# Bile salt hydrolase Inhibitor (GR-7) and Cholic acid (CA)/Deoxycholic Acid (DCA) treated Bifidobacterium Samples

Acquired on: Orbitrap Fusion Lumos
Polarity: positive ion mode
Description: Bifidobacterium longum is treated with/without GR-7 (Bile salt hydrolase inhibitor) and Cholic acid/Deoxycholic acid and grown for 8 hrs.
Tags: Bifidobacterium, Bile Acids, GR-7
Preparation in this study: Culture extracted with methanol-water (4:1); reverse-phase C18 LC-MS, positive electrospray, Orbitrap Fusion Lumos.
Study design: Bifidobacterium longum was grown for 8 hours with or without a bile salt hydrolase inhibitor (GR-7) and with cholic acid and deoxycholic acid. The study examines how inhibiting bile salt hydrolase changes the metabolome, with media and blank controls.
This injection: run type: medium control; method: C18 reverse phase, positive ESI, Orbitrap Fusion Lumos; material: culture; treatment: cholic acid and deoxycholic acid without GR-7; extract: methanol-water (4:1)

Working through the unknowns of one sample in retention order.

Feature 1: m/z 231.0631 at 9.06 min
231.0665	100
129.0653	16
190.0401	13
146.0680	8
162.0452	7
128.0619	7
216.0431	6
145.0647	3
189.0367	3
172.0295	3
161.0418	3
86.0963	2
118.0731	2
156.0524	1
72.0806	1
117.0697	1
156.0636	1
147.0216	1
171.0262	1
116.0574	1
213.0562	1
By mass alone: 117.0697 C9H9+, 86.0963 C5H12N+, 72.0806 C4H10N+.

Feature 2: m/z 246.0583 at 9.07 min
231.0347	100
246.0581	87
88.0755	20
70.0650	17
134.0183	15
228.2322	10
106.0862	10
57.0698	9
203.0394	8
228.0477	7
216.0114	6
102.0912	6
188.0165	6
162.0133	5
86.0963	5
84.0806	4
Tentative composition C13H12NO2S+. Estimated probability 0.58.
Peaks: m/z 134.0183 C8H6S+•; m/z 188.0165 C10H6NOS+ (C3H6O lost); m/z 216.0114 C11H6NO2S+ (C2H6 lost); m/z 228.0477 C13H10NOS+ (H2O lost); m/z 231.0347 C12H9NO2S+•; m/z 246.0581 C13H12NO2S+ precursor

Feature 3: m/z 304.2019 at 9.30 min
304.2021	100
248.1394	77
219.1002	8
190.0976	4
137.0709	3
Ion C17H26N3O2+, likely [M+H]+ of C17H25N3O2; structure open. Estimated probability 0.87.
Peaks: m/z 137.0709 C7H9N2O+; m/z 190.0976 C10H12N3O+; m/z 219.1002 C11H13N3O2+•; m/z 248.1394 C13H18N3O2+ (C4H8 lost); m/z 304.2021 C17H26N3O2+ precursor

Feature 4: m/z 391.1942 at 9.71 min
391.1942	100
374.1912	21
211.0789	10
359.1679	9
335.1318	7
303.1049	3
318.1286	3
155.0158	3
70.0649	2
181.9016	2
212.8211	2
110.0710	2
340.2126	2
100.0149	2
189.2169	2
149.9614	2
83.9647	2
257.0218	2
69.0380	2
Losses from the precursor: CH4O to 359.1679, C4H8 to 335.1318. By mass alone: 110.0710 C5H8N3+, 70.0649 C4H8N+.

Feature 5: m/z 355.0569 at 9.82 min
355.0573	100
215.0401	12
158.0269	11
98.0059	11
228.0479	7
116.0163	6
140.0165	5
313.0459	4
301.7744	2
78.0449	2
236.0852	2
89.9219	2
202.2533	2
Ranked ion formulas (unconfirmed): C18H15N2O2S2+ 0.44; C12H16N2NaO7S+ 0.08. Losses from the precursor: C2H2O to 313.0459.

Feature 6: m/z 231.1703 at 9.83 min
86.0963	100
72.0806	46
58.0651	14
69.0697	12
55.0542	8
[M+H]+ of C11H22N2O3; a weak lead is H-Ile-Val-OH, CCC(C)C(N)C(=O)NC(C(=O)O)C(C)C or something close to it. Class: Carboxylic acids and derivatives. Estimated probability 0.55.
Chance of each structure for C11H22N2O3 [M+H]+: H-Ile-Val-OH, CCC(C)C(N)C(=O)NC(C(=O)O)C(C)C (0.28); Leucylvaline, CC(C)CC(N)C(=O)NC(C(=O)O)C(C)C (0.06); something else (0.66)
Peaks: m/z 55.0542 C4H7+; m/z 58.0651 C3H8N+; m/z 69.0697 C5H9+; m/z 72.0806 C4H10N+; m/z 86.0963 C5H12N+

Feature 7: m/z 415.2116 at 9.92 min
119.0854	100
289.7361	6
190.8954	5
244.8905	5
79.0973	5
Ion formula C24H31O6+; adduct and structure open. Estimated probability 0.92.
Chance of each structure: Schizandrin, COc1cc2c(c(OC)c1OC)-c1c(cc(OC)c(OC)c1OC)CC(C)(O)C(C)C2 as [M+H-H2O]+ (0.30); Dimethyldibenzylidene sorbitol, Cc1ccc(C2OC3COC(c4ccc(C)c(C)c4)OC3C(C(O)CO)O2)cc1C as [M+H]+ (0.05); CCc1ccc(C2OC3COC(c4ccc(CC)cc4)OC3C(C(O)CO)O2)cc1 as [M+H]+ (0.04); something else (0.61)
Peaks: m/z 119.0854 C9H11+

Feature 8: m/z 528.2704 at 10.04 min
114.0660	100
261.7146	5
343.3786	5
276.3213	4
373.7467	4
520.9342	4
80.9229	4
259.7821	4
Ranked ion formulas (unconfirmed): C28H38N3O7+ 0.09. By mass alone: 114.0660 C4H8N3O+.

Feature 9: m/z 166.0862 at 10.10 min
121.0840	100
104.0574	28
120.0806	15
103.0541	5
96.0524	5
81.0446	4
Ion formula C9H12NO2+; adduct and structure open. Some main peaks are unassigned, so the spectrum may be mixed.

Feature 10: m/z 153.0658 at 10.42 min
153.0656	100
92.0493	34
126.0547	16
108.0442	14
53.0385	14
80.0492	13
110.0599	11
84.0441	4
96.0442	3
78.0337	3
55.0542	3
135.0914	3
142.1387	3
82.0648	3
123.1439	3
[M+H]+ of C7H8N2O2, probably N1-Methyl-4-pyridone-3-carboxamide, Cn1ccc(=O)c(C(N)=O)c1. Estimated probability 0.76.
Chance of each structure for C7H8N2O2 [M+H]+: N1-Methyl-4-pyridone-3-carboxamide, Cn1ccc(=O)c(C(N)=O)c1 (0.76); N1-Methyl-2-pyridone-5-carboxamide, Cn1cc(C(N)=O)ccc1=O (0.19); something else (0.05)
Peaks: m/z 53.0385 C4H5+; m/z 55.0542 C4H7+ (C3H2N2O2 lost); m/z 78.0337 C5H4N+ (C2H5NO2 lost); m/z 80.0492 C5H6N+ (C2H3NO2 lost); m/z 82.0648 C5H8N+ (C2HNO2 lost); m/z 84.0441 C4H6NO+ (C3H3NO lost); m/z 92.0493 C6H6N+ (CH3NO2 lost); m/z 96.0442 C5H6NO+ (C2H3NO lost); m/z 108.0442 C6H6NO+ (CH3NO lost); m/z 110.0599 C6H8NO+ (HNCO lost); m/z 126.0547 C6H8NO2+ (HCN lost); m/z 153.0656 C7H9N2O2+ precursor

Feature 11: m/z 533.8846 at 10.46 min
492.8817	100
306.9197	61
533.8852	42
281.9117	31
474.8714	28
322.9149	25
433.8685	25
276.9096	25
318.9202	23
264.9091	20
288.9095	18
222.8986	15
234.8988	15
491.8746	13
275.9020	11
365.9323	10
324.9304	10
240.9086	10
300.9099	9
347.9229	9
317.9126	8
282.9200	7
Likely inorganic or metal-containing ion. Estimated probability 0.80.

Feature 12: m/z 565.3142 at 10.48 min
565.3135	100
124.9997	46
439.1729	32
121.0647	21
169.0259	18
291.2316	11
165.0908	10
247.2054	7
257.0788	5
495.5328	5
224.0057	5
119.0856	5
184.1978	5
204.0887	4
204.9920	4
Tentative composition C27H50O10P+. Estimated probability 0.54.
Chance of each structure for C27H49O10P [M+H]+: CCCCCCCCCc1ccccc1OCCOCCOCCOCCOCCOCCOP(=O)(O)O (0.10); CCCCCCCCCc1ccc(OCCOCCOCCOCCOCCOCCOP(=O)(O)O)cc1 (0.05); something else (0.85)
Peaks: m/z 119.0856 C9H11+; m/z 121.0647 C8H9O+; m/z 124.9997 C2H6O4P+; m/z 165.0908 C10H13O2+; m/z 169.0259 C4H10O5P+; m/z 247.2054 C17H27O+; m/z 257.0788 C8H18O7P+; m/z 291.2316 C19H31O2+; m/z 439.1729 C18H32O10P+; m/z 565.3135 C27H50O10P+ precursor

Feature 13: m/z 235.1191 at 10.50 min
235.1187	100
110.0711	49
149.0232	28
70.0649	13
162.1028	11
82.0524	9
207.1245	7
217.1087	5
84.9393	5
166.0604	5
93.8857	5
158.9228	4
Likely Cyclo(his-pro), O=C1C(Cc2cnc[nH]2)N=C(O)C2CCCN12 or a close isomer (C11H14N4O2, [M+H]+). Class: Carboxylic acids and derivatives. Estimated probability 0.86.
Chance of each structure for C11H14N4O2 [M+H]+: Cyclo(his-pro), O=C1C(Cc2cnc[nH]2)N=C(O)C2CCCN12 (0.41); something else (0.59)
Peaks: m/z 70.0649 C4H8N+; m/z 110.0711 C5H8N3+; m/z 162.1028 C9H12N3+ (C2H3NO2 lost); m/z 166.0604 C7H8N3O2+ (C4H7N lost); m/z 207.1245 C10H15N4O+ (CO lost); m/z 217.1087 C11H13N4O+ (H2O lost); m/z 235.1187 C11H15N4O2+ precursor

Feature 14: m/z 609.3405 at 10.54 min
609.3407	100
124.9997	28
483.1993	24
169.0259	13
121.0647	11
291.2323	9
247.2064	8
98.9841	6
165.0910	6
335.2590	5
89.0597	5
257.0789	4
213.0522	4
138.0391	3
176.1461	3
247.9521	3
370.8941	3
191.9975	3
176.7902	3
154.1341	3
By mass alone: 165.0910 C10H13O2+, 154.1341 C8H16N3+, 121.0647 C8H9O+, 89.0597 C4H9O2+.

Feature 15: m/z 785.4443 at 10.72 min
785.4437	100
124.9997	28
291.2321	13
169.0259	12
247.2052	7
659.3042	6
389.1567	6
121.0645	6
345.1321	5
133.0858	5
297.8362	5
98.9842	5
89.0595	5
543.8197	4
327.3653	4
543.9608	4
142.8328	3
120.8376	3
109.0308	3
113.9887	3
By mass alone: 133.0858 C6H13O3+, 121.0645 C8H9O+, 89.0595 C4H9O2+.

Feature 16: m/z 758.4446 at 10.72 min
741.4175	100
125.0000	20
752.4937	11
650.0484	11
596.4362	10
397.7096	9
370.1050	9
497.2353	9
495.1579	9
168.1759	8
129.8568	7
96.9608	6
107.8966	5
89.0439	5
Ranked ion formulas (unconfirmed): C35H69NO14P+ 0.32. Losses from the precursor: NH3 to 741.4175.

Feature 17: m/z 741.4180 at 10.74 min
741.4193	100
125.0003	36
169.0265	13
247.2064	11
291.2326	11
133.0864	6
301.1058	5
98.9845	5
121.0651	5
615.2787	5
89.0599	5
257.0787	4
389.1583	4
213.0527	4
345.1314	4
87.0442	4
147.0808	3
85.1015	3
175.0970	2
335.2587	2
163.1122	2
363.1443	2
By mass alone: 121.0651 C8H9O+, 89.0599 C4H9O2+, 87.0442 C4H7O2+, 85.1015 C6H13+.

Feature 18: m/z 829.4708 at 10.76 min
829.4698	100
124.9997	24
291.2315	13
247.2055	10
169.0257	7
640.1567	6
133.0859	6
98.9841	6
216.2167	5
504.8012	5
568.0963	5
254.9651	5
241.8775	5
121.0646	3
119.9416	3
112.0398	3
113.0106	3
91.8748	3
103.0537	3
By mass alone: 133.0859 C6H13O3+, 121.0646 C8H9O+.

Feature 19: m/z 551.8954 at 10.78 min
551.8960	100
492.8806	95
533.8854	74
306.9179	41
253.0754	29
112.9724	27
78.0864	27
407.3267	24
Likely inorganic or metal-containing ion. Estimated probability 0.65.

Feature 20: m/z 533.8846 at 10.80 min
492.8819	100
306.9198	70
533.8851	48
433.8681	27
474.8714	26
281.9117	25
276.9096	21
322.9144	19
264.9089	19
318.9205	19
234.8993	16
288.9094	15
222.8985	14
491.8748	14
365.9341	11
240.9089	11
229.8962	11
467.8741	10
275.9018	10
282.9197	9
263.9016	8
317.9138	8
Likely inorganic or metal-containing ion. Estimated probability 0.80.

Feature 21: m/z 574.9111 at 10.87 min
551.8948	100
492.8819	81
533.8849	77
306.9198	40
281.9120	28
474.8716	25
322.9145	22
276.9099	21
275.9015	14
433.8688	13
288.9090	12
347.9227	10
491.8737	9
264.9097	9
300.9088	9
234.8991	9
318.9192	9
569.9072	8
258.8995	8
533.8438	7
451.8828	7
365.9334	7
Likely inorganic or metal-containing ion. Estimated probability 0.80.

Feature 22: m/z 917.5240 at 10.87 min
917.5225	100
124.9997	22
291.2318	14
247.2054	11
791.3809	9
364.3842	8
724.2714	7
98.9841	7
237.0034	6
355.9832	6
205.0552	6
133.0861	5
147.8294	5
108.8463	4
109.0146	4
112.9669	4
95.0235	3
By mass alone: 133.0861 C6H13O3+, 95.0235 C4H3N2O+.
